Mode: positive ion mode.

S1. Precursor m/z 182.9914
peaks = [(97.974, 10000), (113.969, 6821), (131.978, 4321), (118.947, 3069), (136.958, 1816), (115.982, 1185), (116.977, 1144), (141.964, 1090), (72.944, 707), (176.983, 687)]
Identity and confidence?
Likely inorganic or metal-containing ion. Estimated probability 0.80. Elutes at 6 s.

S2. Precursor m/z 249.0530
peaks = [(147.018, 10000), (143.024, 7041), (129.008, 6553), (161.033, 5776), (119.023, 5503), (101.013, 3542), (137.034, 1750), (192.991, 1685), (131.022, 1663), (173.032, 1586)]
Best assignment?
Likely calcium adduct ion: CaC11H14N2Cl+. Estimated probability 0.58. Elutes at 18 s.

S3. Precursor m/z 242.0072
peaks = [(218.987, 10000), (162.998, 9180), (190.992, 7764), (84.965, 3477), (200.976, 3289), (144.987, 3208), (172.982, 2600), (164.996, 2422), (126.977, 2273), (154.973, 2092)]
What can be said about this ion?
Likely inorganic or metal-containing ion. Estimated probability 0.80. Elutes at 19 s.

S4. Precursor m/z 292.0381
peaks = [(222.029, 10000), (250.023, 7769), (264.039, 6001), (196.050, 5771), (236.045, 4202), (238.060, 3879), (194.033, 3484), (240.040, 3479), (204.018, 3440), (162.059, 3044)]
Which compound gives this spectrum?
Likely metal adduct ion. Estimated probability 0.74. Elutes at 39 s.

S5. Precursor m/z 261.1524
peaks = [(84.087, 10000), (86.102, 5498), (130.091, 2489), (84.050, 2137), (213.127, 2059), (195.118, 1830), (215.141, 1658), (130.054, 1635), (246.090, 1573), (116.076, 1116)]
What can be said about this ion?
Unassigned. Elutes at 42 s.

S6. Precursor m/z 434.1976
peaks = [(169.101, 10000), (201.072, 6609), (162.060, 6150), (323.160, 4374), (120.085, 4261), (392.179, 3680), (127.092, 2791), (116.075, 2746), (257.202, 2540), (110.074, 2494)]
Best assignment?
Not annotated. Elutes at 56 s.

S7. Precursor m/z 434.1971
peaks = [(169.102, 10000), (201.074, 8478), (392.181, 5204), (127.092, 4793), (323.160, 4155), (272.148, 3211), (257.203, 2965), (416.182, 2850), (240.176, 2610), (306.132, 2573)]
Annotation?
Formula candidates: C21H28N3O7+ (83% of fragment height). Elutes at 81 s.

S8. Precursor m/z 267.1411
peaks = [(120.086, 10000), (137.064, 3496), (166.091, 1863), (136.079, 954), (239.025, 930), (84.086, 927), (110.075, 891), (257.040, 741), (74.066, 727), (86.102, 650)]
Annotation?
Best ion formula, uncertain: C18H19O2+. This spectrum alone may not be enough to confirm it. Much of the strong signal is not assigned to this ion. Elutes at 149 s.

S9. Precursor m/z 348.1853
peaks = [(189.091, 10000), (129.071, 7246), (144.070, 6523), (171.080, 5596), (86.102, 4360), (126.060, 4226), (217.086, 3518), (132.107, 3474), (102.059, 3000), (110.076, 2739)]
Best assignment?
Fragments with one fitting formula: 129.071 C10H9+. Elutes at 152 s.

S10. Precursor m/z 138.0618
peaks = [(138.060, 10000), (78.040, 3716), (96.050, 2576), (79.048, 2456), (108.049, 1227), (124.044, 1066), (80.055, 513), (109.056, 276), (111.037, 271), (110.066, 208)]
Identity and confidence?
Mass differences fit C2H2O to 96.050, C2H4O2 to 78.040. Elutes at 155 s.

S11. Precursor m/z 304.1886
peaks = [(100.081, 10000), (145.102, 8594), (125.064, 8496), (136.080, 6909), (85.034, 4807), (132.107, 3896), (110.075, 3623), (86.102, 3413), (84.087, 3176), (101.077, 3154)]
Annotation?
Fragments with one fitting formula: 145.102 C11H13+. Elutes at 159 s.

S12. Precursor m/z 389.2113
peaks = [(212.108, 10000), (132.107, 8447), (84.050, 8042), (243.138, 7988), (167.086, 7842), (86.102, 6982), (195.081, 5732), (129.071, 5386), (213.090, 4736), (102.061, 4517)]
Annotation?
Fragments with one fitting formula: 129.071 C10H9+. Elutes at 160 s.

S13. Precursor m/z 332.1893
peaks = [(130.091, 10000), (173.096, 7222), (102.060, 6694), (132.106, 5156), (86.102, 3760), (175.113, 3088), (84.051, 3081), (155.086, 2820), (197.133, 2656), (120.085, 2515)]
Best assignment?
Best ion formula, uncertain: C19H26NO4+. A better scan would help confirm this. Much of the strong signal is not assigned to this ion. Elutes at 162 s.

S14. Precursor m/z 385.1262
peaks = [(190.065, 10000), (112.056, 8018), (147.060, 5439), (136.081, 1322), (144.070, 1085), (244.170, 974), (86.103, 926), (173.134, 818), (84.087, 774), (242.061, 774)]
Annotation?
Fragments with one fitting formula: 173.134 C13H17+. Elutes at 162 s.

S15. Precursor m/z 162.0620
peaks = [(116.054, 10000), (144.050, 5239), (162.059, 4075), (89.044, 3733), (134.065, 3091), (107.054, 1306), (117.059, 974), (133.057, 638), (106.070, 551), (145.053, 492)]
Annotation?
Ion C6H12NO2S+, likely [M+H]+ of C6H11NO2S; structure open. Estimated probability 0.83. Elutes at 171 s.
Fragment ions: 162.059 C6H12NO2S+ precursor | 144.050 C6H10NOS+ (H2O lost) | 134.065 C5H12NOS+ (CO lost) | 116.054 C5H10NS+ (CH2O2 lost) | 107.054 C4H11OS+ (C2HNO lost) | 106.070 C4H12NS+ (C2O2 lost) | 89.044 C4H9S+ (C2H3NO2 lost)

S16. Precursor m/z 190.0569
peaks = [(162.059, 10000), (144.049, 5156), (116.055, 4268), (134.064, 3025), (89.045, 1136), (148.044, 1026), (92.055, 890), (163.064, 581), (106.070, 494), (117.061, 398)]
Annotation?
Likely aluminium adduct ion: AlC10H11O2+. Estimated probability 0.58. Elutes at 171 s.

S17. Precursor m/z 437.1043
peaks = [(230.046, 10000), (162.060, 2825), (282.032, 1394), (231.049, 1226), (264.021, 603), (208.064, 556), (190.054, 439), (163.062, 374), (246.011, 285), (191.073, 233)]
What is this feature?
Formula candidates: C19H21N2O8S+ (92% of fragment height). Elutes at 173 s.

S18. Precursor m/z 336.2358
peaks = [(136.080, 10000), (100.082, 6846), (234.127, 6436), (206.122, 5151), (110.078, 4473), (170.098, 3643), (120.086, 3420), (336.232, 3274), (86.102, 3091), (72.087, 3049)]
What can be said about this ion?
Fragments with one fitting formula: 170.098 C12H12N+. Elutes at 177 s.

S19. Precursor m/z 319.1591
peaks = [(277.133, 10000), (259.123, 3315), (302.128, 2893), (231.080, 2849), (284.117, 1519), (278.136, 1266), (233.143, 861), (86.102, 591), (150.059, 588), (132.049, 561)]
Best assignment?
Likely metal adduct ion. Estimated probability 0.55. Elutes at 180 s.

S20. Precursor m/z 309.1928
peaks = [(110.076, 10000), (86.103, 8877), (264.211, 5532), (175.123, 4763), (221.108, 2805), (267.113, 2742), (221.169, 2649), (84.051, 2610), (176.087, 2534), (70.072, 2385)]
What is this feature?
Best ion formula, uncertain: C15H25N4O3+. A better scan would help confirm this. Much of the strong signal is not assigned to this ion. Elutes at 180 s.

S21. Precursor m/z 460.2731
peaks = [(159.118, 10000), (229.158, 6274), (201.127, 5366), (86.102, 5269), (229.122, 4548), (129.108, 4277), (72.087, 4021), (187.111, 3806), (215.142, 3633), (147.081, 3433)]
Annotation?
Fragments with one fitting formula: 159.118 C12H15+. Elutes at 182 s.

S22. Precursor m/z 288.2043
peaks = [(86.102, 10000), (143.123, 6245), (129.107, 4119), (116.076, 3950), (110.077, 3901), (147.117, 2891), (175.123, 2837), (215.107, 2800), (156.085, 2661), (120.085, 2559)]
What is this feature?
Not annotated. Elutes at 182 s.

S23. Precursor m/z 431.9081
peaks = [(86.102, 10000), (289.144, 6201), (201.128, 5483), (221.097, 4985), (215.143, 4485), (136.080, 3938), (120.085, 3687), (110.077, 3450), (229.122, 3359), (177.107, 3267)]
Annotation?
No annotation. Elutes at 188 s.

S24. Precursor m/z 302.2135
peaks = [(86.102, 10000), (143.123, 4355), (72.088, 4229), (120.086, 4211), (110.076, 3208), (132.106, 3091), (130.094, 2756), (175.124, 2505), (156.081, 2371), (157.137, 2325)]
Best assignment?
Not annotated. Elutes at 188 s.

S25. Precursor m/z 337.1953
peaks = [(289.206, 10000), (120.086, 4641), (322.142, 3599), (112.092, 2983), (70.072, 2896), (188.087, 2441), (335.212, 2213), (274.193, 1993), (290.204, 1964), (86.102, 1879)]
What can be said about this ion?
Likely calcium adduct ion: CaC14H35NO3S+. Estimated probability 0.59. Elutes at 189 s.

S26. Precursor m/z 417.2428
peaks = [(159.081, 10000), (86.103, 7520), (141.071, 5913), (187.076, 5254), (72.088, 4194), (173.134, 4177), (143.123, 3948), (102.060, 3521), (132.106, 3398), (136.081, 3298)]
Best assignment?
Fragments with one fitting formula: 141.071 C11H9+. Elutes at 190 s.

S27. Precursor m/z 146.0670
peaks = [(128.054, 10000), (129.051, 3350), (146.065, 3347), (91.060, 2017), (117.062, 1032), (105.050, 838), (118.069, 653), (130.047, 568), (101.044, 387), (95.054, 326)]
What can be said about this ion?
Ion C6H12NOS+, likely [M+H]+ of C6H11NOS; structure open. Estimated probability 0.88. Elutes at 193 s.
Fragment ions: 146.065 C6H12NOS+ precursor | 128.054 C6H10NS+ (H2O lost) | 118.069 C5H12NS+ (CO lost)

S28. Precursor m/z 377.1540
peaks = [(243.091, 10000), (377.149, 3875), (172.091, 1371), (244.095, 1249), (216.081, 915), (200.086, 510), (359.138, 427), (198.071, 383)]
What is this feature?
Formula candidates: C19H25N2O4S+ (91% of fragment height). The first would be C19H24N2O4S as [M+H]+. Under C19H25N2O4S+: main product ions: 243.091 C17H11N2+, 216.081 C16H10N+. Elutes at 194 s.

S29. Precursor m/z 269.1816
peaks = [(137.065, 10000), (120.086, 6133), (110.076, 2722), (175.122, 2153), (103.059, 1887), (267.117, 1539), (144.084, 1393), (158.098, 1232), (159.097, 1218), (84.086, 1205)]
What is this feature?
No annotation. Elutes at 197 s.

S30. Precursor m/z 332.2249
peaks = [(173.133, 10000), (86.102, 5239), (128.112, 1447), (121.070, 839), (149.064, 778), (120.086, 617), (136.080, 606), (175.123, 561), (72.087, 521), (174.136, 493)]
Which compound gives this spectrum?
Best ion formula, uncertain: C20H30NO3+. This spectrum alone may not be enough to confirm it. Estimated probability 0.75. Elutes at 204 s.
Fragment ions: 173.133 C13H17+ (C7H13NO3 lost)

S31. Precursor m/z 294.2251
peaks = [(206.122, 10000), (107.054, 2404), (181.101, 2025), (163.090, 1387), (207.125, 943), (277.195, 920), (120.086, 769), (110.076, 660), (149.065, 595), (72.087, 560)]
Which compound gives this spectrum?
Formula candidates: C13H32N3O2S+ (68% of fragment height). Elutes at 209 s.

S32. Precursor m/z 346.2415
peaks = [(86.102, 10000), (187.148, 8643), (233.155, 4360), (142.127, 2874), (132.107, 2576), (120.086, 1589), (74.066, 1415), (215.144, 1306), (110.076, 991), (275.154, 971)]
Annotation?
Best ion formula, uncertain: C21H32NO3+. A better scan would help confirm this. Much of the strong signal is not assigned to this ion. Elutes at 209 s.

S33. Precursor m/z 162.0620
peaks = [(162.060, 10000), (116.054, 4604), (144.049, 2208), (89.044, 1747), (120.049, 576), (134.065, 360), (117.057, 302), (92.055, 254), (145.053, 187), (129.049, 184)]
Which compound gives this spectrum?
Ion C6H12NO2S+, likely [M+H]+ of C6H11NO2S; structure open. Estimated probability 0.85. Elutes at 210 s.
Fragment ions: 162.060 C6H12NO2S+ precursor | 144.049 C6H10NOS+ (H2O lost) | 134.065 C5H12NOS+ (CO lost) | 120.049 C4H10NOS+ (C2H2O lost) | 116.054 C5H10NS+ (CH2O2 lost)

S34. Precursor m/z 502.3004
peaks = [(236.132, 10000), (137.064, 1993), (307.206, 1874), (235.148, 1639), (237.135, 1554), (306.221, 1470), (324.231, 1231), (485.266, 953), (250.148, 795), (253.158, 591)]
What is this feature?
Formula candidates: C29H44NO4S+ (88% of fragment height). Elutes at 217 s.

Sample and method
Organism: Mus musculus
MS platform: impact
Infection phase: post
Treatment: Trypanosoma cruzi infection (CL+Luc)
Extract: 50% methanol
Material: feces
Time: day 10 post-infection
Health: Chagas disease (infected)
Method: LC-MS C18 positive ESI, maXis Impact
Latitude and longitude as deposited: 32.84 N, 117.26 W
Keywords: Chagas, fecal, Trypanosoma cruzi
